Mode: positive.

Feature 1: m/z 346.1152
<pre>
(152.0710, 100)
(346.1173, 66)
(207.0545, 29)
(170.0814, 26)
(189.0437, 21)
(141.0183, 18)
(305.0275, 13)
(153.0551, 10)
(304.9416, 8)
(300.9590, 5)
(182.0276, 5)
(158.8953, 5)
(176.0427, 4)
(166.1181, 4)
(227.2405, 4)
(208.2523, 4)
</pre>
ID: Fragments with one fitting formula: 170.0814 C8H12NO3+, 153.0551 C8H9O3+, 152.0710 C8H10NO2+, 141.0183 C6H5O4+. Formula: undetermined. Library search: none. CE 20.

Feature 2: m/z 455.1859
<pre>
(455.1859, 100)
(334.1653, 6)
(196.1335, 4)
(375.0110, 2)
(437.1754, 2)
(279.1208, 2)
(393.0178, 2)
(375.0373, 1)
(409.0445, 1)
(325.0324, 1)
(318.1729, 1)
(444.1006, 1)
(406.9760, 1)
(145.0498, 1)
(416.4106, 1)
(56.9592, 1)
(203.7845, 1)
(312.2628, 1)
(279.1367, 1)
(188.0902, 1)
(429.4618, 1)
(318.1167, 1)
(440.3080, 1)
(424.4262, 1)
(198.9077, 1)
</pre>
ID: Losses from the precursor: H2O to 437.1754. Fragments with one fitting formula: 145.0498 C6H9O4+. Formula: undetermined. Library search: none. CE 15.

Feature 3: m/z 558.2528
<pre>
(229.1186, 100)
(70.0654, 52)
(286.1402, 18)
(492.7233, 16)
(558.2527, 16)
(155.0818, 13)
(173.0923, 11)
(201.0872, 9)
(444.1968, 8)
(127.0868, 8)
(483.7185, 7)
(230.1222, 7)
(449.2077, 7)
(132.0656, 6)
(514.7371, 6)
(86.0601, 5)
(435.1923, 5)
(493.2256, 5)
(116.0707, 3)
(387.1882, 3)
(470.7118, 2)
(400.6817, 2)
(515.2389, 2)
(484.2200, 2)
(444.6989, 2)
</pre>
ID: Ion formula probably C22H36N7O10+. CE 25.
Peak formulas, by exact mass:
558.2527: C22H36N7O10+ (precursor)
493.2256: C18H33N6O10+
286.1402: C12H20N3O5+
229.1186: C10H17N2O4+
201.0872: C8H13N2O4+
173.0923: C7H13N2O3+
155.0818: C7H11N2O2+
132.0656: C5H10NO3+
127.0868: C6H11N2O+
86.0601: C4H8NO+
70.0654: C4H8N+

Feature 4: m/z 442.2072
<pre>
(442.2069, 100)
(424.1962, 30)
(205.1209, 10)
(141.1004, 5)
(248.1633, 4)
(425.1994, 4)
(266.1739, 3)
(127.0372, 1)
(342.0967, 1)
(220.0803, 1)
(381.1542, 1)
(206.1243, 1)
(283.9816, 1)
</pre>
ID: C21H32NO9+; most likely C21H31NO9 as [M+H]+. No structure assigned. Class: Organooxygen compounds. CE 20.
Peak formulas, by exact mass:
442.2069: C21H32NO9+ (precursor)
424.1962: C21H30NO8+

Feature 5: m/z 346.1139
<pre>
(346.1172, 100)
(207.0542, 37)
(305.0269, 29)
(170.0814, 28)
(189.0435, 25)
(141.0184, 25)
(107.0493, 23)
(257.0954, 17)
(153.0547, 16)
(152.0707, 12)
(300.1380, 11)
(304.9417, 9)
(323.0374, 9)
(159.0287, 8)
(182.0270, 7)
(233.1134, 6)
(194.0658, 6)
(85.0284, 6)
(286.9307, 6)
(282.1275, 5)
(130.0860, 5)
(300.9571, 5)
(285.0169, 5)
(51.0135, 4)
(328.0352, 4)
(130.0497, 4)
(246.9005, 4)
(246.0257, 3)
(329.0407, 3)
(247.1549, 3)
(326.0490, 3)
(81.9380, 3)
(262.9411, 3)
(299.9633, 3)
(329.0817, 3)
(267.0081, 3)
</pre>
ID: Losses from the precursor: C6H8O6 to 170.0814. Fragments with one fitting formula: 170.0814 C8H12NO3+, 153.0547 C8H9O3+, 152.0707 C8H10NO2+, 141.0184 C6H5O4+, 130.0860 C6H12NO2+, 130.0497 C5H8NO3+, 107.0493 C7H7O+, 85.0284 C4H5O2+. Formula: undetermined. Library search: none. CE 20.

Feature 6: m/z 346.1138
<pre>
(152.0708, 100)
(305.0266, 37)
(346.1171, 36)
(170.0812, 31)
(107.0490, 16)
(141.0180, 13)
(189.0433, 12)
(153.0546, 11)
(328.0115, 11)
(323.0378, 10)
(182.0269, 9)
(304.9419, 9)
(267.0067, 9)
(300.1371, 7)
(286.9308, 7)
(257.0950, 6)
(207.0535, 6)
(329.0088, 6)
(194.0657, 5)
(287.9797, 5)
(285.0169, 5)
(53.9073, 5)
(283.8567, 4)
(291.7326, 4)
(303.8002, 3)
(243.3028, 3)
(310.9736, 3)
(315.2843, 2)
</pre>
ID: Ion formula C14H20NO9+; adduct and structure open. This scan alone may not settle the call. CE 20.
Peak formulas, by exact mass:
346.1171: C14H20NO9+ (precursor)
194.0657: C6H12NO6+
189.0433: C10H7NO3+•
170.0812: C8H12NO3+
153.0546: C8H9O3+
152.0708: C8H10NO2+
141.0180: C6H5O4+
107.0490: C7H7O+

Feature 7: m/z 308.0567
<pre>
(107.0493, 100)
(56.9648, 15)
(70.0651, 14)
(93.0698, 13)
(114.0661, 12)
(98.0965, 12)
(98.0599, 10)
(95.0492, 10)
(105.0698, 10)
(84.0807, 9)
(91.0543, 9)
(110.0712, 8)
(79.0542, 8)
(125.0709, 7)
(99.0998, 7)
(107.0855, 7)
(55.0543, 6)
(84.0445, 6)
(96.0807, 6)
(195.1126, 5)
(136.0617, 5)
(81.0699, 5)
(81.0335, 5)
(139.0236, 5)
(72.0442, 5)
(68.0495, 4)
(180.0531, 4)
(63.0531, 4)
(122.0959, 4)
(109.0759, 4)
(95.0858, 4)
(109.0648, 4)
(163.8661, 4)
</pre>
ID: C12H15NNaO5S+; most likely C12H15NO5S as [M+Na]+. No structure assigned. Class: Carboxylic acids and derivatives. This scan alone may not settle the call. CE 60.
Peak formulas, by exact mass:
122.0959: C8H12N+
109.0648: C7H9O+
107.0855: C8H11+
107.0493: C7H7O+
105.0698: C8H9+
98.0965: C6H12N+
98.0599: C5H8NO+
96.0807: C6H10N+
95.0858: C7H11+
95.0492: C6H7O+
93.0698: C7H9+
91.0543: C7H7+
84.0807: C5H10N+
84.0445: C4H6NO+
81.0699: C6H9+
81.0335: C5H5O+
79.0542: C6H7+
72.0442: C3H6NO+
70.0651: C4H8N+
68.0495: C4H6N+
55.0543: C4H7+

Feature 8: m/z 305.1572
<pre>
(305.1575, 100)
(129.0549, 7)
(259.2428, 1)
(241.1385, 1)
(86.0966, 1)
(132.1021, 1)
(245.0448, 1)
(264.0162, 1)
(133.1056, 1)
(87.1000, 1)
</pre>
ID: Fragments with one fitting formula: 132.1021 C6H14NO2+, 86.0966 C5H12N+. Formula: undetermined. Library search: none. CE 20.

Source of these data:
Study organism: Homo sapiens
Title: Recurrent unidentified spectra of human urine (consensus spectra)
